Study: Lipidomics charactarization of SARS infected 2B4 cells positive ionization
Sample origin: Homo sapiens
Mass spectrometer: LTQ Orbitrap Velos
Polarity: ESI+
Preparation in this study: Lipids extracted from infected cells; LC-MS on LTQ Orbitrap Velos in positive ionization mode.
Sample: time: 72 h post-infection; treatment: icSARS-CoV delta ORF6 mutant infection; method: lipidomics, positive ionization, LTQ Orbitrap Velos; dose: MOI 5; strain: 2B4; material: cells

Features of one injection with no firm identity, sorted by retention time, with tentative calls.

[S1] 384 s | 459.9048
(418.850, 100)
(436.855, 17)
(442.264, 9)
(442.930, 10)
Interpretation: Reads as inorganic or metal-containing ion. A better scan would help confirm this. Confidence 0.75.

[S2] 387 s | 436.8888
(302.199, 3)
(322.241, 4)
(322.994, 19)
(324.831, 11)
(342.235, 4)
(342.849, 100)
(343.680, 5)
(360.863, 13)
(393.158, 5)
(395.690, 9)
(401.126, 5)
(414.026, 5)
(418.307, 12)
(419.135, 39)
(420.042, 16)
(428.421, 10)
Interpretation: Reads as inorganic or metal-containing ion. A better scan would help confirm this. Confidence 0.78.

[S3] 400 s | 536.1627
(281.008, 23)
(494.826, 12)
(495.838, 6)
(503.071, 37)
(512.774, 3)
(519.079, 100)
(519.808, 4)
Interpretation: Reads as siloxane background ion. A better scan would help confirm this. Confidence 0.93.

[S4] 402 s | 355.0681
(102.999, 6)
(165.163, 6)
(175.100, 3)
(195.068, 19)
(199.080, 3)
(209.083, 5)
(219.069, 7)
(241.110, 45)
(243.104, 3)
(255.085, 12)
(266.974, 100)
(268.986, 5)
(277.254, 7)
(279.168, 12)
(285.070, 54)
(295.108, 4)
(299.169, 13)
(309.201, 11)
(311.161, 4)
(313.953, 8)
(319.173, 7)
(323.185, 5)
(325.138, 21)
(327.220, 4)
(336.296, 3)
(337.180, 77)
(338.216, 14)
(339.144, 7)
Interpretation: Reads as siloxane background ion. A better scan would help confirm this. Confidence 0.93.

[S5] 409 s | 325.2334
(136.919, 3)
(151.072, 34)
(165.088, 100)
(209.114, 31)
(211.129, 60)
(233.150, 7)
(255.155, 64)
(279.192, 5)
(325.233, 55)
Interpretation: Candidate ion formulas, none certain: C17H34NaO4+ 0.26. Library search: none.

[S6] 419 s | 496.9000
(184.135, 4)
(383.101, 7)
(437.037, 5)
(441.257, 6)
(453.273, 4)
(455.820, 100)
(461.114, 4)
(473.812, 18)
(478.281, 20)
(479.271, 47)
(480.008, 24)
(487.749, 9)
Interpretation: Reads as inorganic or metal-containing ion. A better scan would help confirm this. Confidence 0.78.

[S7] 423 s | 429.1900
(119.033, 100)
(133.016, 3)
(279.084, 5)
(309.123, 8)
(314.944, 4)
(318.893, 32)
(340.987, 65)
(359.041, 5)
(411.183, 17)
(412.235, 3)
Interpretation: Reads as metal adduct ion. A better scan would help confirm this. Confidence 0.95.

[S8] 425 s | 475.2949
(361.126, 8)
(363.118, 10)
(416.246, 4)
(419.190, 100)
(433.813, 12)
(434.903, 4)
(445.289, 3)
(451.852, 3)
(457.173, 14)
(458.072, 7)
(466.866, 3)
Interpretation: Ion formula probably C28H44O4P+. A better scan would help confirm this. Much of the strong signal is not assigned to this ion.

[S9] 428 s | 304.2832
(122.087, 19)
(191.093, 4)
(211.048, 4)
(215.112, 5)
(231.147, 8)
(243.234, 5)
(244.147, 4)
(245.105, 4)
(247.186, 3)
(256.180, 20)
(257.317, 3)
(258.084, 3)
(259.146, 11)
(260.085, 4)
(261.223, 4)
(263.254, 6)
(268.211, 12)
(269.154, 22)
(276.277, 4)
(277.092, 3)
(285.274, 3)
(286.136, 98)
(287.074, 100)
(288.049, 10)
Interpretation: Ion formula C17H38NO3+; adduct and structure open. A better scan would help confirm this. Much of the strong signal is not assigned to this ion.

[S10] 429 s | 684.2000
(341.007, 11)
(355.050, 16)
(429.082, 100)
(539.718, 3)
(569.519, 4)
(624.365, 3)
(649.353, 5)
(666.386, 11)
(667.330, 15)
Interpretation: Reads as siloxane background ion. A better scan would help confirm this. Confidence 0.93.

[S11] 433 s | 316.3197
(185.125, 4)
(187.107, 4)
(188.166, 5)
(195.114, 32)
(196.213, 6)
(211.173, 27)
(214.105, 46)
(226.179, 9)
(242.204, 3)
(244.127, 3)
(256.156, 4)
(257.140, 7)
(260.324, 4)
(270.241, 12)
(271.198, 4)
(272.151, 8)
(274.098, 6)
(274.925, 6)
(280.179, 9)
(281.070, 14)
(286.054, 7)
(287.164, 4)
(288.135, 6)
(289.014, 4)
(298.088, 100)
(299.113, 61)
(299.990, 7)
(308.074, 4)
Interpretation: Ion formula probably C19H42NO2+. Much of the strong signal is not assigned to this ion.

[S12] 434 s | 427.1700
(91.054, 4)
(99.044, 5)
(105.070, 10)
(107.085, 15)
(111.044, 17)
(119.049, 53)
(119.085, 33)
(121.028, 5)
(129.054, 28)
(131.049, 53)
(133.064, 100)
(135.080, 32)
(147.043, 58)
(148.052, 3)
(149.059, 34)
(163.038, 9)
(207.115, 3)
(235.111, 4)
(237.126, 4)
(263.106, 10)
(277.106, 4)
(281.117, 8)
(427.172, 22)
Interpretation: Ion formula probably C22H28NaO7+. A better scan would help confirm this. Confidence 0.70.

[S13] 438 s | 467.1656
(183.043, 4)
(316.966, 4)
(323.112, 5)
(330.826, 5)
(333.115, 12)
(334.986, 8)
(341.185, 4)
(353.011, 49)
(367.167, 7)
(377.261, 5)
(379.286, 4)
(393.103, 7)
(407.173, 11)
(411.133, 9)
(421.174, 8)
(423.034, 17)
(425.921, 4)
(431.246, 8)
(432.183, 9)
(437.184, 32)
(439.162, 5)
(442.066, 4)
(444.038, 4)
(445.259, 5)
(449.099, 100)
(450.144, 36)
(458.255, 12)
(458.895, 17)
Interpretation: Ion formula probably C24H28NaO8+. A better scan would help confirm this. Much of the strong signal is not assigned to this ion.

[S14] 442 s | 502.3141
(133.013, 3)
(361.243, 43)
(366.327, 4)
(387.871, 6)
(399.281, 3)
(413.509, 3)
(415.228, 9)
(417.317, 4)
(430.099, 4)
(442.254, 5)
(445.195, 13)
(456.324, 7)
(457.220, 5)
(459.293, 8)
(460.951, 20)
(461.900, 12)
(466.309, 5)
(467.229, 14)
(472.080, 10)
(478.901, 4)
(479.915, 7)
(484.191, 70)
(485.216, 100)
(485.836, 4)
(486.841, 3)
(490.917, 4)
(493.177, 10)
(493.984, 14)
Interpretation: Ion formula probably C29H44NO6+. A better scan would help confirm this. Much of the strong signal is not assigned to this ion.

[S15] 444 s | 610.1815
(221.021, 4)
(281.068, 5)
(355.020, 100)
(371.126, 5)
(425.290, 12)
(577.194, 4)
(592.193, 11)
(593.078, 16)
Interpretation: Reads as siloxane background ion. A better scan would help confirm this. Confidence 0.93.

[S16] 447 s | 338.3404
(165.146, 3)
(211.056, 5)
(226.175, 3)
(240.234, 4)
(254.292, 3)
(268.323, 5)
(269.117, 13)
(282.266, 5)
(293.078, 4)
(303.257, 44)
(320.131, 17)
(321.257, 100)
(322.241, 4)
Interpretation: Ion formula C22H44NO+; adduct and structure open. A better scan would help confirm this. Much of the strong signal is not assigned to this ion.

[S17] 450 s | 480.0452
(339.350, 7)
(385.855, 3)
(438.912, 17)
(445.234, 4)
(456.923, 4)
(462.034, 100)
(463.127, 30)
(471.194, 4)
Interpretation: Reads as inorganic or metal-containing ion. A better scan would help confirm this. Confidence 0.78.

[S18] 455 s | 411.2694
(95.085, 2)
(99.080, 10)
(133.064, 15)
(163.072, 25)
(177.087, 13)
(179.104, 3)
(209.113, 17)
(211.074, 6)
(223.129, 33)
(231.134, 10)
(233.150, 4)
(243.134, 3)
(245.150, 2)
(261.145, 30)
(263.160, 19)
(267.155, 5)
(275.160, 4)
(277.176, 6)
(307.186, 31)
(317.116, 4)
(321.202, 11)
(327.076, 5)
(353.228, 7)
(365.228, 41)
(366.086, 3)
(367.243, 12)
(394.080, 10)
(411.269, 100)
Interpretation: Mass differences fit C2H6O to 365.228. By mass alone: 99.080 C6H11O+, 95.085 C7H11+. Candidate ion formulas, none certain: C21H40NaO6+ 0.11. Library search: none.

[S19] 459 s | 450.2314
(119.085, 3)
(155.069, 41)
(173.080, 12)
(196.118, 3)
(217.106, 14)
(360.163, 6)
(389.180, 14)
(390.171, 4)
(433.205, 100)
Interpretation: Mass differences fit NH3 to 433.205. Likely 1,4,7,14,17,20-hexaoxacyclohexacosane-8,13,21,26-tetrone, O=C1CCCCC(=O)OCCOCCOC(=O)CCCCC(=O)OCCOCCO1 (C20H32O10, [M+NH4]+). Likely class: Carboxylic acids and derivatives. Confidence 0.72.
Structure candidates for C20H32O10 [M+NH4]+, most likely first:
  0.72 1,4,7,14,17,20-hexaoxacyclohexacosane-8,13,21,26-tetrone, O=C1CCCCC(=O)OCCOCCOC(=O)CCCCC(=O)OCCOCCO1
  0.28 none of these
